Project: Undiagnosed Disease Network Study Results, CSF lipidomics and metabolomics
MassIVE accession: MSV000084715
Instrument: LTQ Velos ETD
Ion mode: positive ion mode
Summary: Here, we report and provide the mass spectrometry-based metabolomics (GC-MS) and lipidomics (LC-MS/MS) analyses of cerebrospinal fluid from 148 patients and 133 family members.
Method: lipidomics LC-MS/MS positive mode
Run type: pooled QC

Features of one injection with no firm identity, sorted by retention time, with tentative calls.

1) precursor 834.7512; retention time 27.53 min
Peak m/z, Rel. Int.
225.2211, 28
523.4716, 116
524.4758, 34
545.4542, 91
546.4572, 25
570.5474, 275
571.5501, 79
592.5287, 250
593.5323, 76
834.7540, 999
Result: Ion formula probably C52H100NO6+. A better scan would help confirm this.

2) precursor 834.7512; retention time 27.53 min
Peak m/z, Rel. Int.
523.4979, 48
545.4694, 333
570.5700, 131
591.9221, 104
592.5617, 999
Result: Ion formula probably C52H100NO6+. A better scan would help confirm this.

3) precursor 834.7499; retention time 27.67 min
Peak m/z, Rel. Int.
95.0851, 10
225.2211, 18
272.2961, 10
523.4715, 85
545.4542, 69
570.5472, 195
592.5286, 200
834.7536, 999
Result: Ion formula probably C52H100NO6+. A better scan would help confirm this. (p = 0.64).
Peak assignments: 834.7536 = precursor; 592.5286 = C37H70NO4+; 523.4715 = C33H63O4+; 225.2211 = C15H29O+; 95.0851 = C7H11+

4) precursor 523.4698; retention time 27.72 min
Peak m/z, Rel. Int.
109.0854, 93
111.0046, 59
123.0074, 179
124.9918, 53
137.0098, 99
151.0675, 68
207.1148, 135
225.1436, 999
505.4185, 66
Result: The ion is C33H63O4+. A better scan would help confirm this.

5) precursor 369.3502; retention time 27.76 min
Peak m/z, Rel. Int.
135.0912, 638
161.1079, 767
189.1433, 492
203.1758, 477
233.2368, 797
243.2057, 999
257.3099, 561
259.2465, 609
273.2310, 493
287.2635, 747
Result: Ion formula probably C27H45+. A better scan would help confirm this. Some main peaks are unassigned, so the spectrum may be mixed.

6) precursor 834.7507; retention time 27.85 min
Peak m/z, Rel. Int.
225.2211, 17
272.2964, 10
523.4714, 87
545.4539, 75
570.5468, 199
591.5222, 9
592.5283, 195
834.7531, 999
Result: Ion formula probably C52H100NO6+. A better scan would help confirm this. (p = 0.74).
Peak assignments: 834.7531 = precursor; 592.5283 = C37H70NO4+; 570.5468 = C35H72NO4+; 523.4714 = C33H63O4+; 225.2211 = C15H29O+

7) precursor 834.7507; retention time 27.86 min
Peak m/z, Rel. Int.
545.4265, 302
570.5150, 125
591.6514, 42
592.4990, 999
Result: Ion formula probably C52H100NO6+. A better scan would help confirm this.

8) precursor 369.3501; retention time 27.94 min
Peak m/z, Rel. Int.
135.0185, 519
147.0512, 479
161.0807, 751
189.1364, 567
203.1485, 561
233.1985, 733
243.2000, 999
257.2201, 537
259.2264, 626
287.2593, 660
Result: The ion is C27H45+. A better scan would help confirm this. Some main peaks are unassigned, so the spectrum may be mixed.

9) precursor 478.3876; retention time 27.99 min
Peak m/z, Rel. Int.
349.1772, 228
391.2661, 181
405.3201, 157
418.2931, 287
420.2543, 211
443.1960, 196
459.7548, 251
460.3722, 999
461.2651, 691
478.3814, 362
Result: Ion formula probably C29H52NO4+. Some main peaks are unassigned, so the spectrum may be mixed.

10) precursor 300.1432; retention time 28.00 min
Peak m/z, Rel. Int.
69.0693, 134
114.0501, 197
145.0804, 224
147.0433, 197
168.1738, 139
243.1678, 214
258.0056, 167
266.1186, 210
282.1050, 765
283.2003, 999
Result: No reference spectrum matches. No confident formula. Small ions: 69.0693 C5H9+.

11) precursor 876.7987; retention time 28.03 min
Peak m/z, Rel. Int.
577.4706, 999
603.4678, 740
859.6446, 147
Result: Ion formula probably C55H106NO6+. (p = 0.73).
Peak assignments: 577.4706 = C35H63NO5+•

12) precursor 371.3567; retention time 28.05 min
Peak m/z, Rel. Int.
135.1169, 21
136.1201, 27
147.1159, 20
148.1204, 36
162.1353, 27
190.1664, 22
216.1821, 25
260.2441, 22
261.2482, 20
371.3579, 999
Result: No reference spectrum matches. No confident formula. Small ions: 135.1169 C10H15+.

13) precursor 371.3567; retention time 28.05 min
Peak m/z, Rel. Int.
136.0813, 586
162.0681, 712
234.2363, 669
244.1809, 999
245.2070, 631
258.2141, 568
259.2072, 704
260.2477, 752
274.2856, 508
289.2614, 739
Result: Ion formula probably C27H45+. What was isolated is the M+2 isotope of that ion.

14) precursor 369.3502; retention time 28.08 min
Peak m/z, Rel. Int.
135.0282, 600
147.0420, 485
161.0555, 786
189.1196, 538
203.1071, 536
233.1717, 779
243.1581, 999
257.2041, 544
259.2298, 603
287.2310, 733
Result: Ion formula probably C27H45+. A better scan would help confirm this. Some main peaks are unassigned, so the spectrum may be mixed.

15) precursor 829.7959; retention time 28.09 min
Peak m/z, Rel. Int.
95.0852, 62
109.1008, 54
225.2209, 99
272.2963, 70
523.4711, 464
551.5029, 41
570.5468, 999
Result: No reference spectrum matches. No confident formula. Small ions: 109.1008 C8H13+, 95.0852 C7H11+.

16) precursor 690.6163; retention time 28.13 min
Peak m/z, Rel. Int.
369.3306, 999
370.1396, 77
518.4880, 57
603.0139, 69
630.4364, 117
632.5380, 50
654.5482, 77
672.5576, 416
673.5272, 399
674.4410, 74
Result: Ion formula probably C47H80NO2+. A better scan would help confirm this. Some main peaks are unassigned, so the spectrum may be mixed.

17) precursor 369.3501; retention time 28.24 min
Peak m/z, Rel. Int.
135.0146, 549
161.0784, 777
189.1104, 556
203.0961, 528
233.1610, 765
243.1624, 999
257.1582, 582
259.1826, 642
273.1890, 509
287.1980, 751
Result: The ion is C27H45+. A better scan would help confirm this. Some main peaks are unassigned, so the spectrum may be mixed.

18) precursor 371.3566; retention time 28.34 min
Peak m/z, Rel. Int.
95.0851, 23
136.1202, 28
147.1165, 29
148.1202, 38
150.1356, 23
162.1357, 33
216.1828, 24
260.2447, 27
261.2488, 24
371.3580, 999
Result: Ion formula probably C27H45+. What was isolated is the M+2 isotope of that ion.

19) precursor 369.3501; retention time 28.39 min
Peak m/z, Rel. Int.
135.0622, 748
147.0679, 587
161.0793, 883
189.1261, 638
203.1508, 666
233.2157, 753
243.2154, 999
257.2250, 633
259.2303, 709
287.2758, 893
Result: The ion is C27H45+. A better scan would help confirm this. Some main peaks are unassigned, so the spectrum may be mixed.

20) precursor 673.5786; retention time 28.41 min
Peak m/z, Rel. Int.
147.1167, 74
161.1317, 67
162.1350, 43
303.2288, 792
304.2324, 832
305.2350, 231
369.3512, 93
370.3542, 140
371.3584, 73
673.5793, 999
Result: Ion formula probably C45H76NaO2+. What was isolated is the M+2 isotope of that ion.

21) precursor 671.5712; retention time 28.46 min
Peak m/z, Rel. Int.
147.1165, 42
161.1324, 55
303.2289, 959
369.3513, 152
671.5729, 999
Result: Tentatively the lipid CE 18:2 (C45H76O2, [M+Na]+). (p = 0.58).
Peak assignments: 671.5729 = precursor; 369.3513 = C27H45+; 303.2289 = C18H32NaO2+; 161.1324 = C12H17+; 147.1165 = C11H15+

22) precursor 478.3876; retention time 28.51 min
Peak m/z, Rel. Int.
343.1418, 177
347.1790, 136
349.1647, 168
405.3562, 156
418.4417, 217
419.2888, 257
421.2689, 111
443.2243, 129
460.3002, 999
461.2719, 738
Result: Ion formula probably C29H52NO4+. A better scan would help confirm this. Some main peaks are unassigned, so the spectrum may be mixed.

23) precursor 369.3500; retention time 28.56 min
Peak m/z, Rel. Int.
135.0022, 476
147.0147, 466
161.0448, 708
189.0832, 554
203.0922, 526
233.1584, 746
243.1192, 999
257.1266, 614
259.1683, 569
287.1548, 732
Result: Ion formula probably C27H45+. A better scan would help confirm this. Some main peaks are unassigned, so the spectrum may be mixed.

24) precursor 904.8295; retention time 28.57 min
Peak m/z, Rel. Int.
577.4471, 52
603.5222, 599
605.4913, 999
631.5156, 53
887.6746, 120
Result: The ion is C57H110NO6+. A better scan would help confirm this. Some main peaks are unassigned, so the spectrum may be mixed.

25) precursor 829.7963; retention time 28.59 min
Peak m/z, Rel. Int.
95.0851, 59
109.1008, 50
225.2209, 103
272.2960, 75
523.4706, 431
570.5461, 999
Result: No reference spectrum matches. No confident formula. Small ions: 109.1008 C8H13+, 95.0851 C7H11+.

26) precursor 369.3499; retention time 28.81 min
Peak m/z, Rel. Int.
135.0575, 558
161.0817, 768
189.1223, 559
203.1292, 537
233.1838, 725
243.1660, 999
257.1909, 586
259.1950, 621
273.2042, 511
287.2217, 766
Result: The ion is C27H45+. A better scan would help confirm this. Some main peaks are unassigned, so the spectrum may be mixed.

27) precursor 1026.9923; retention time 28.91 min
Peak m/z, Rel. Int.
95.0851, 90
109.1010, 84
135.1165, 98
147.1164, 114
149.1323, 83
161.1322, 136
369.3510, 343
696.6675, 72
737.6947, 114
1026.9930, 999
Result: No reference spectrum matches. No confident formula. Small ions: 161.1322 C12H17+, 149.1323 C11H17+, 147.1164 C11H15+, 135.1165 C10H15+, 109.1010 C8H13+, 95.0851 C7H11+.

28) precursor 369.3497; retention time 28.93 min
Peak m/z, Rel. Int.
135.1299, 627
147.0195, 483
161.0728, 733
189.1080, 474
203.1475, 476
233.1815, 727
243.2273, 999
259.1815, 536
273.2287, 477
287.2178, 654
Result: The ion is C27H45+. A better scan would help confirm this. Some main peaks are unassigned, so the spectrum may be mixed.

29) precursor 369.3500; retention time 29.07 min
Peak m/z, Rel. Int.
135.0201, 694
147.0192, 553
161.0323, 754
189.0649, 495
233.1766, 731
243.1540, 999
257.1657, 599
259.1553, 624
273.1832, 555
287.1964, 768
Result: The ion is C27H45+. A better scan would help confirm this. Some main peaks are unassigned, so the spectrum may be mixed.

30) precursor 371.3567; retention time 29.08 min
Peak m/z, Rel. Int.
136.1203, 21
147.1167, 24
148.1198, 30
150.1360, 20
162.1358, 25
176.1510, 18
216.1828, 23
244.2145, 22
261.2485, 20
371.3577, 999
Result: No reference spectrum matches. No confident formula. Small ions: 147.1167 C11H15+.

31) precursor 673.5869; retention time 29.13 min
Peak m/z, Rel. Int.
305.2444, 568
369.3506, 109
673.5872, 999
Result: Likely formula C45H78O2 ([M+Na]+, ion C45H78NaO2+). Class: Steroids and steroid derivatives. (p = 0.81).
Peak assignments: 673.5872 = precursor; 369.3506 = C27H45+; 305.2444 = C18H34NaO2+

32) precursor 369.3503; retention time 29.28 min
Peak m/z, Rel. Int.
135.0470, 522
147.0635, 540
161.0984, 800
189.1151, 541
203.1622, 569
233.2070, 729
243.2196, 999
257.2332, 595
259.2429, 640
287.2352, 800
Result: Ion formula probably C27H45+. A better scan would help confirm this. Some main peaks are unassigned, so the spectrum may be mixed.

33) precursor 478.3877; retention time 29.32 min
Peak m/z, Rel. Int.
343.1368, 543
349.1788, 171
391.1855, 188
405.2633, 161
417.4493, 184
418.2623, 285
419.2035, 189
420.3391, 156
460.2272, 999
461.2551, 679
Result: Ion formula probably C29H52NO4+. Some main peaks are unassigned, so the spectrum may be mixed.

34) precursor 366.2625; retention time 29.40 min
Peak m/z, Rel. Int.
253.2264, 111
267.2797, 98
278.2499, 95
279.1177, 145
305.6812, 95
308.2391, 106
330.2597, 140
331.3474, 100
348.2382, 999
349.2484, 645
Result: Ion formula probably C21H36NO4+. A better scan would help confirm this. Some main peaks are unassigned, so the spectrum may be mixed.
